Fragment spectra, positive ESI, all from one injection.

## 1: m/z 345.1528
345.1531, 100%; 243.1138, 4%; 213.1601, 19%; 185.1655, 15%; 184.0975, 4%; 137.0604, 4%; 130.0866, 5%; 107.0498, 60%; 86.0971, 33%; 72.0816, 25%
Fragments with one fitting formula: 137.0604 C8H9O2+, 130.0866 C6H12NO2+, 107.0498 C7H7O+, 86.0971 C5H12N+, 72.0816 C4H10N+. Elutes at 3.7 min.

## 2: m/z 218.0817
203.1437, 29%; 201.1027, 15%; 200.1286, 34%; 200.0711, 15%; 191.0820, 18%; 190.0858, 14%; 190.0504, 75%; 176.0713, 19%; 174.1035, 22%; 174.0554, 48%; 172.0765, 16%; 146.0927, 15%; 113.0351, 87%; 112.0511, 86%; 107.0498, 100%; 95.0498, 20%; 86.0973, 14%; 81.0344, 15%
Likely formula C12H11NO3 ([M+H]+, ion C12H12NO3+). Elutes at 3.7 min.

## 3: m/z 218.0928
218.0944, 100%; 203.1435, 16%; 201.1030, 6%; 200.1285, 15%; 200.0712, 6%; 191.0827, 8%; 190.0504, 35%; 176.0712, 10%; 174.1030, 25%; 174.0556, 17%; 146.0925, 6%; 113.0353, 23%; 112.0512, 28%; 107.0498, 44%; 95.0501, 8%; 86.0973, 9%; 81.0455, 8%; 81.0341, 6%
Tentative composition C11H12N3O2+. The call may need more than this one scan. (p = 0.81). Elutes at 3.7 min.
Fragment ions: 218.0944 precursor; 191.0827 C10H11N2O2+ (HCN lost); 176.0712 C10H10NO2+ (CH2N2 lost); 174.1030 C10H12N3+ (CO2 lost); 174.0556 C10H8NO2+ (CH4N2 lost); 113.0353 C4H5N2O2+; 112.0512 C4H6N3O+; 107.0498 C7H7O+; 95.0501 C6H7O+; 81.0455 C4H5N2+; 81.0341 C5H5O+

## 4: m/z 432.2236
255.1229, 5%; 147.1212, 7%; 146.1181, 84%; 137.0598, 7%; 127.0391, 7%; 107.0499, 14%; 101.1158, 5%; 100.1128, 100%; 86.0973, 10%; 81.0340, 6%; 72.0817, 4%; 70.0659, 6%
Fragments with one fitting formula: 146.1181 C7H16NO2+, 107.0499 C7H7O+, 100.1128 C6H14N+, 86.0973 C5H12N+, 81.0340 C5H5O+, 70.0659 C4H8N+. Elutes at 3.7 min.

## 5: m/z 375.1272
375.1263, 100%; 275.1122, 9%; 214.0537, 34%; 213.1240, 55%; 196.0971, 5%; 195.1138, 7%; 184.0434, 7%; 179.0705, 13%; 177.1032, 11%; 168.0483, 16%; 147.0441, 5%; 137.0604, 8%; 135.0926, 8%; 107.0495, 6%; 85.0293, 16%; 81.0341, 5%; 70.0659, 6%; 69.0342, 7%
Fragments with one fitting formula: 137.0604 C8H9O2+, 135.0926 C8H11N2+, 107.0495 C7H7O+, 85.0293 C4H5O2+, 81.0341 C5H5O+, 70.0659 C4H8N+, 69.0342 C4H5O+. Elutes at 3.7 min.

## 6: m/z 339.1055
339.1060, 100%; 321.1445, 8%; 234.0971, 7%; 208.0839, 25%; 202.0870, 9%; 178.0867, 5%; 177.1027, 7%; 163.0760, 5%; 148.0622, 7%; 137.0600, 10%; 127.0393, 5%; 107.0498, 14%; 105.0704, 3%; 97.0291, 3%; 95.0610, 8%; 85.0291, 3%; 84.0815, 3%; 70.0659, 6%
Fragments with one fitting formula: 148.0622 C6H6N5+, 127.0393 C6H7O3+, 107.0498 C7H7O+, 105.0704 C8H9+, 97.0291 C5H5O2+, 95.0610 C5H7N2+, 85.0291 C4H5O2+, 84.0815 C5H10N+, 70.0659 C4H8N+. Candidate ion formulas, none certain: C12H15N6O6+, score 0.11. Elutes at 3.8 min.

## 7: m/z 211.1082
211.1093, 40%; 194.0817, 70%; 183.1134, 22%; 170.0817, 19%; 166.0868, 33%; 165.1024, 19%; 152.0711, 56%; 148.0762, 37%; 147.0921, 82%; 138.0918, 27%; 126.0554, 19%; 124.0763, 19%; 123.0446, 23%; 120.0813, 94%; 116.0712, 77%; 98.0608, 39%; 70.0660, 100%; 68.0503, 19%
Likely formula C10H14N2O3 ([M+H]+, ion C10H15N2O3+). Likely class: Carboxylic acids and derivatives. (p = 0.88). Elutes at 3.8 min.
Fragment ions: 211.1093 precursor; 194.0817 C10H12NO3+ (NH3 lost); 183.1134 C9H15N2O2+ (CO lost); 170.0817 C8H12NO3+ (C2H3N lost); 166.0868 C9H12NO2+ (CH3NO lost); 165.1024 C9H13N2O+ (CH2O2 lost); 152.0711 C8H10NO2+ (C2H5NO lost); 148.0762 C9H10NO+ (CH5NO2 lost); 147.0921 C9H11N2+ (CH2O2 + H2O lost); 138.0918 C8H12NO+ (C2H3NO2 lost); 126.0554 C6H8NO2+ (C4H7NO lost); 124.0763 C7H10NO+ (C3H5NO2 lost); 123.0446 C7H7O2+ (C3H8N2O lost); 120.0813 C8H10N+ (C2H5NO3 lost); 116.0712 C5H10NO2+ (C5H5NO lost); 98.0608 C5H8NO+; 70.0660 C4H8N+; 68.0503 C4H6N+

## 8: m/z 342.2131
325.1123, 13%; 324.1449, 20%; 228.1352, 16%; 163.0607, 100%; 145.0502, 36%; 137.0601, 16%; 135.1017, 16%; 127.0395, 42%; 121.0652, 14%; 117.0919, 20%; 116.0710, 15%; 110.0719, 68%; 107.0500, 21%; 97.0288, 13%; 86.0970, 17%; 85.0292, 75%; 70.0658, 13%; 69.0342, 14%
Tentative composition C14H32NO8+. This ion alone may not settle the call. (p = 0.81). Elutes at 3.8 min.
Fragment ions: 163.0607 C6H11O5+; 145.0502 C6H9O4+; 137.0601 C8H9O2+; 135.1017 C6H15O3+; 127.0395 C6H7O3+; 121.0652 C8H9O+; 117.0919 C6H13O2+; 116.0710 C5H10NO2+; 107.0500 C7H7O+; 97.0288 C5H5O2+; 86.0970 C5H12N+; 85.0292 C4H5O2+; 70.0658 C4H8N+; 69.0342 C4H5O+

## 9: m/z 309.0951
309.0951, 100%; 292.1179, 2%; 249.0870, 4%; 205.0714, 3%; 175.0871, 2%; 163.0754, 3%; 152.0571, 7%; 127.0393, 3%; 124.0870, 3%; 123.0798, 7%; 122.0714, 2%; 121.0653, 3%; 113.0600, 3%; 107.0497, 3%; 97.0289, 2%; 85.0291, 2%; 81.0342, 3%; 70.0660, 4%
Fragments with one fitting formula: 127.0393 C6H7O3+, 121.0653 C8H9O+, 113.0600 C6H9O2+, 107.0497 C7H7O+, 97.0289 C5H5O2+, 85.0291 C4H5O2+, 81.0342 C5H5O+, 70.0660 C4H8N+. Elutes at 3.8 min.

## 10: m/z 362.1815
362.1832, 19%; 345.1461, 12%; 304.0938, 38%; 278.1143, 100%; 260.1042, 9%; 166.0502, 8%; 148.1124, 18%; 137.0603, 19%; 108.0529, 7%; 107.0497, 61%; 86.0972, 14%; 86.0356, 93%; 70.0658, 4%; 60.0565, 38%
Fragments with one fitting formula: 148.1124 C10H14N+, 107.0497 C7H7O+, 86.0972 C5H12N+. Elutes at 3.8 min.

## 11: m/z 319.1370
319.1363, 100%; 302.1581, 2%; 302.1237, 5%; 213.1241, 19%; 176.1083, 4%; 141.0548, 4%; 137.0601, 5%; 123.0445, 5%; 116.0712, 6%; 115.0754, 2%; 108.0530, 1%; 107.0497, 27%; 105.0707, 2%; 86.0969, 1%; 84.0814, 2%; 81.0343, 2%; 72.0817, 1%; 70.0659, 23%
Fragments with one fitting formula: 123.0445 C7H7O2+, 116.0712 C5H10NO2+, 107.0497 C7H7O+, 105.0707 C8H9+, 86.0969 C5H12N+, 84.0814 C5H10N+, 81.0343 C5H5O+, 70.0659 C4H8N+. Elutes at 3.8 min.

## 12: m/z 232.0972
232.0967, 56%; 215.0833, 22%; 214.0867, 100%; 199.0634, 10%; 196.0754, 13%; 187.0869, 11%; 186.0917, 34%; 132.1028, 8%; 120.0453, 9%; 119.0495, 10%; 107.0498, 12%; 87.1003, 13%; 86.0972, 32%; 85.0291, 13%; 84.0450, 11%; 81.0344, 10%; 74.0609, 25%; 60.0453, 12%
Likely formula C13H13NO3 ([M+H]+, ion C13H14NO3+). (p = 0.70). Elutes at 3.8 min.
Fragment ions: 232.0967 precursor; 214.0867 C13H12NO2+ (H2O lost); 199.0634 C12H9NO2+•; 186.0917 C12H12NO+ (CH2O2 lost); 120.0453 C7H6NO+; 119.0495 C8H7O+; 107.0498 C7H7O+; 85.0291 C4H5O2+; 84.0450 C4H6NO+; 81.0344 C5H5O+; 74.0609 C3H8NO+; 60.0453 C2H6NO+

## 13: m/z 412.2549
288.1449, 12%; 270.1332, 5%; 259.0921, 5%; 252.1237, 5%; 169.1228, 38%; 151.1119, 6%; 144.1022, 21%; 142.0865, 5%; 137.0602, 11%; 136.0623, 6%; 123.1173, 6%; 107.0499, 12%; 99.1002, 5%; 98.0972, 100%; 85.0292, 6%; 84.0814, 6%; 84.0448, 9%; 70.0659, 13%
Candidate ion formulas, none certain: C18H38NO9+, score 0.67. If C18H38NO9+: peaks explained: 169.1228 C10H17O2+, 151.1119 C10H15O+, 137.0602 C8H9O2+, 123.1173 C9H15+, 107.0499 C7H7O+, 85.0292 C4H5O2+. Elutes at 3.8 min.

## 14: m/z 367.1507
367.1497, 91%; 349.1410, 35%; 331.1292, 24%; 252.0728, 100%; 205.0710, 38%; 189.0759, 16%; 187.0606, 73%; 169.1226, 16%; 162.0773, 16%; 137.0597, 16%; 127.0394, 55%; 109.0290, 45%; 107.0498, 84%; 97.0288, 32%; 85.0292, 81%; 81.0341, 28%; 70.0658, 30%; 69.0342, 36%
Mass differences fit H2O to 349.1410. Fragments with one fitting formula: 162.0773 C6H12NO4+, 127.0394 C6H7O3+, 109.0290 C6H5O2+, 107.0498 C7H7O+, 97.0288 C5H5O2+, 85.0292 C4H5O2+, 81.0341 C5H5O+, 70.0658 C4H8N+, 69.0342 C4H5O+. Elutes at 3.8 min.

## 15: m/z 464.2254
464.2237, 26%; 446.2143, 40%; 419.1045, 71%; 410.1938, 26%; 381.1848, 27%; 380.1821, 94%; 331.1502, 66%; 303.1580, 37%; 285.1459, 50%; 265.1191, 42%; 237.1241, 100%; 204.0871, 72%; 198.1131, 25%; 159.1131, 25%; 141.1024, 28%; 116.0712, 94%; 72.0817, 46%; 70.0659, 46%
Likely formula C19H33N3O10 ([M+H]+, ion C19H34N3O10+). (p = 0.75). Elutes at 3.8 min.
Possible structures for C19H33N3O10 [M+H]+ (probability): CC(C)C(NC(=O)C(CO)NCC(=O)C(O)C(O)C(O)CO)C(=O)N1CCCC1C(=O)O (in silico) (0.10); none of these (0.90)
Fragment ions: 464.2237 precursor; 410.1938 C19H28N3O7+ (3 H2O lost); 285.1459 C13H21N2O5+; 237.1241 C12H17N2O3+; 204.0871 C8H14NO5+; 198.1131 C10H16NO3+; 159.1131 C7H15N2O2+; 141.1024 C7H13N2O+; 116.0712 C5H10NO2+; 72.0817 C4H10N+; 70.0659 C4H8N+

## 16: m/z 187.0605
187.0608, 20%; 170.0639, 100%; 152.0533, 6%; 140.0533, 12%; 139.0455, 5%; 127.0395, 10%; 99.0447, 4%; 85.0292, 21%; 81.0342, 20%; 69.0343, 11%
Composition C8H11O5+; not identified further. This scan alone may not settle the call. Some main peaks are unassigned, so the spectrum may be mixed. Elutes at 3.8 min.

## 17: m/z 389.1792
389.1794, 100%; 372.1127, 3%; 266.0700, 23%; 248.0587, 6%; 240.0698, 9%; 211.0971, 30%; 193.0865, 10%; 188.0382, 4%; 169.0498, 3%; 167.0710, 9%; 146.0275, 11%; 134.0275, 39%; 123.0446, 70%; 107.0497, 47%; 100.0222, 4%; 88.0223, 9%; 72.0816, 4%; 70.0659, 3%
Fragments with one fitting formula: 123.0446 C7H7O2+, 107.0497 C7H7O+, 72.0816 C4H10N+. Elutes at 3.8 min.

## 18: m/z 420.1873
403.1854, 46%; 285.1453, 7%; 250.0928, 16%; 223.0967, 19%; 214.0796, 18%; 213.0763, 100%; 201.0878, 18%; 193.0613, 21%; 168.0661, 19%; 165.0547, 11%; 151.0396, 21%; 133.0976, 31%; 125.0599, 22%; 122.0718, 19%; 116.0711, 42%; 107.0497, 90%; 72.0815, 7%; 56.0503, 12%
Tentative composition C18H30NO10+. (p = 0.59). Elutes at 3.8 min.
Fragment ions: 403.1854 C18H29NO9+•; 250.0928 C9H16NO7+; 223.0967 C12H15O4+; 213.0763 C10H13O5+; 168.0661 C8H10NO3+; 165.0547 C9H9O3+; 151.0396 C8H7O3+; 125.0599 C7H9O2+; 107.0497 C7H7O+

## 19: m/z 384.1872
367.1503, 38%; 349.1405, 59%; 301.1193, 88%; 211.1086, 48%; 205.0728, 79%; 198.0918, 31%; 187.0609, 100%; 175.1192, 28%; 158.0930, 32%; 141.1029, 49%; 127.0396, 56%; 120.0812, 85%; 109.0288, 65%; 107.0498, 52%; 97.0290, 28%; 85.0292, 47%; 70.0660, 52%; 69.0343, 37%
Tentative composition C15H30NO10+. (p = 0.89). Elutes at 3.8 min.
Fragment ions: 198.0918 C13H12NO+; 187.0609 C8H11O5+; 127.0396 C6H7O3+; 109.0288 C6H5O2+; 107.0498 C7H7O+; 97.0290 C5H5O2+; 85.0292 C4H5O2+; 69.0343 C4H5O+

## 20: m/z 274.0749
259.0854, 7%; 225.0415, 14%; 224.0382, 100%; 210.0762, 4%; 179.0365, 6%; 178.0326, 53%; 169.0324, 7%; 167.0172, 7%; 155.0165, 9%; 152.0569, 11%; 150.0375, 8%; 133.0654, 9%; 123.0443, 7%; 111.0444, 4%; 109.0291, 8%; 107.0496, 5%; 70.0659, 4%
Tentative composition C11H16NO5S+. (p = 0.61). Elutes at 3.9 min.
Fragment ions: 224.0382 C10H10NO3S+ (CH6O2 lost); 210.0762 C10H12NO4+ (CH4OS lost); 178.0326 C9H8NOS+ (C2H8O4 lost); 169.0324 C8H9O2S+; 167.0172 C8H7O2S+; 155.0165 C7H7O2S+; 152.0569 C4H10NO5+; 150.0375 C8H8NS+; 133.0654 C9H9O+; 123.0443 C7H7O2+; 111.0444 C6H7O2+; 109.0291 C6H5O2+; 107.0496 C7H7O+; 70.0659 C4H8N+

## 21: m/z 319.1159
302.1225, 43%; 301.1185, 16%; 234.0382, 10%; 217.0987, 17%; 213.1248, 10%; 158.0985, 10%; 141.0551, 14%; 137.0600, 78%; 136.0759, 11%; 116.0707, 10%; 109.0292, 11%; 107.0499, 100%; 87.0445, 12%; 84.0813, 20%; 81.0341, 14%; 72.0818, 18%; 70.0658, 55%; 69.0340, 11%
Fragments with one fitting formula: 141.0551 C7H9O3+, 109.0292 C6H5O2+, 107.0499 C7H7O+, 87.0445 C4H7O2+, 84.0813 C5H10N+, 81.0341 C5H5O+, 70.0658 C4H8N+, 69.0340 C4H5O+. Elutes at 3.9 min.

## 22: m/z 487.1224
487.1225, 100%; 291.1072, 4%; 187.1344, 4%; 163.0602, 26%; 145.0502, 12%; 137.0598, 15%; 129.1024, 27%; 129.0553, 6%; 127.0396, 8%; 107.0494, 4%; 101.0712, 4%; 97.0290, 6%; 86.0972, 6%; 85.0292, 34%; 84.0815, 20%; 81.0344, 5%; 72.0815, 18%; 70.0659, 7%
Fragments with one fitting formula: 145.0502 C6H9O4+, 129.0553 C6H9O3+, 127.0396 C6H7O3+, 107.0494 C7H7O+, 101.0712 C4H9N2O+, 97.0290 C5H5O2+, 86.0972 C5H12N+, 85.0292 C4H5O2+, 84.0815 C5H10N+, 81.0344 C5H5O+, 72.0815 C4H10N+, 70.0659 C4H8N+. Elutes at 3.9 min.

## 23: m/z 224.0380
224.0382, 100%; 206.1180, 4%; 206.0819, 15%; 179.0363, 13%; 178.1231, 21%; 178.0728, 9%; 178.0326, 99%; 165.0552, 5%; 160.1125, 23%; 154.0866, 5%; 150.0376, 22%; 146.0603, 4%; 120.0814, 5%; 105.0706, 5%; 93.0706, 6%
Likely formula C10H9NO3S ([M+H]+, ion C10H10NO3S+). (p = 0.78). Elutes at 3.9 min.
Fragment ions: 224.0382 precursor; 178.0326 C9H8NOS+ (CH2O2 lost); 165.0552 C9H9O3+ (CHNS lost); 150.0376 C8H8NS+ (C2H2O3 lost); 146.0603 C9H8NO+ (CH2O2S lost); 120.0814 C8H10N+; 105.0706 C8H9+; 93.0706 C7H9+

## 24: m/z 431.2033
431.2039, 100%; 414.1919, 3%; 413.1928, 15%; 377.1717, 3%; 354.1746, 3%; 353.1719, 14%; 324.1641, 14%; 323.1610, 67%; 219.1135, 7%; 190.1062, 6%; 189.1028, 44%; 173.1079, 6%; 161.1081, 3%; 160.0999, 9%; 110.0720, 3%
Tentative composition C19H31N2O9+. (p = 0.59). Elutes at 3.9 min.
Fragment ions: 431.2039 precursor; 377.1717 C19H25N2O6+ (3 H2O lost); 353.1719 C17H25N2O6+ (C2H6O3 lost); 323.1610 C16H23N2O5+; 219.1135 C12H15N2O2+; 189.1028 C11H13N2O+; 173.1079 C11H13N2+; 161.1081 C10H13N2+; 160.0999 C10H12N2+•

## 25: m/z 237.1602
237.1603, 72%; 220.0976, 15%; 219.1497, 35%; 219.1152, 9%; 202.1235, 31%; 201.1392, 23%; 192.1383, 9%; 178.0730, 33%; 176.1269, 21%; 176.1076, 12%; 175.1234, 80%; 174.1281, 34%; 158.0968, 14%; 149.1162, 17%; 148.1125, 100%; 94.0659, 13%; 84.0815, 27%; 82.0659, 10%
Tentative composition C13H21N2O2+. (p = 0.79). Elutes at 3.9 min.
Possible structures for C13H20N2O2 [M+H]+ (probability): NCCCCCNC(=O)C(O)c1ccccc1 (in silico) (0.10); none of these (0.90)
Fragment ions: 237.1603 precursor; 219.1497 C13H19N2O+ (H2O lost); 202.1235 C13H16NO+ (H2O + NH3 lost); 201.1392 C13H17N2+ (2 H2O lost); 176.1076 C11H14NO+ (C2H7NO lost); 175.1234 C11H15N2+ (C2H6O2 lost); 174.1281 C12H16N+ (CH5NO2 lost); 158.0968 C11H12N+ (C2H9NO2 lost); 148.1125 C10H14N+ (C3H7NO2 lost); 94.0659 C6H8N+; 84.0815 C5H10N+; 82.0659 C5H8N+

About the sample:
Organism or sample type: Cyrtopodium glutiniferum
Instrument: Q Exactive Plus
Preparation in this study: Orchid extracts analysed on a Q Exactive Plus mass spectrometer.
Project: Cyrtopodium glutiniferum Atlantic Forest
